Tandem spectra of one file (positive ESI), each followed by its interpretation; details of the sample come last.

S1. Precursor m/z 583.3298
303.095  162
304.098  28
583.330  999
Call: [M+Na]+ of C25H52O13; best candidate, uncertain: COCCOCCOCCOCCOCCOCCOCCOCCOCCOCCOCCOCCO. This ion alone may not settle the call. (p = 0.65). Retention 2.8 min.
Peak formulas, by exact mass: 303.095: C9H19O11+; 583.330: C25H52NaO13+ precursor

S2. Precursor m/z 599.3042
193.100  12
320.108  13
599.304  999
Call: The ion is C25H52KO13+. This ion alone may not settle the call. Retention 2.8 min.

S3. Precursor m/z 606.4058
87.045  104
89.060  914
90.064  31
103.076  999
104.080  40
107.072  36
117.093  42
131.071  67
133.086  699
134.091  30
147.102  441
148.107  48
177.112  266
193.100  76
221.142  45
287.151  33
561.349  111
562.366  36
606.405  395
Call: C27H60NO13+; most likely C27H56O13 as [M+NH4]+. No structure assigned. Class: Organooxygen compounds. (p = 0.73). Retention 2.8 min.
Peak formulas, by exact mass: 87.045: C4H7O2+; 89.060: C4H9O2+; 103.076: C5H11O2+; 131.071: C6H11O3+; 147.102: C7H15O3+; 177.112: C8H17O4+; 561.349: C25H53O13+ (C2H7N lost); 606.405: C27H60NO13+ precursor
Chance of each structure for C27H56O13 [M+NH4]+: 0.40 CCOCCOCCOCCOCCOCCOCCOCCOCCOCCOCCOCCOCCOC; 0.06 CCCOCCOCCOCCOCCOCCOCCOCCOCCOCCOCCOCCOCCO; 0.54 other

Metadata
Species: Homo sapiens
Instrument: Q Exactive
Preparation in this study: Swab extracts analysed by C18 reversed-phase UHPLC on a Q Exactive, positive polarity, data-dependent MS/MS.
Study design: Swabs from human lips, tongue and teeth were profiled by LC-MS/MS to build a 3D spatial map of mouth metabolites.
Method: C18 RP-UHPLC, Q Exactive, positive mode
Material: mouth swab
Data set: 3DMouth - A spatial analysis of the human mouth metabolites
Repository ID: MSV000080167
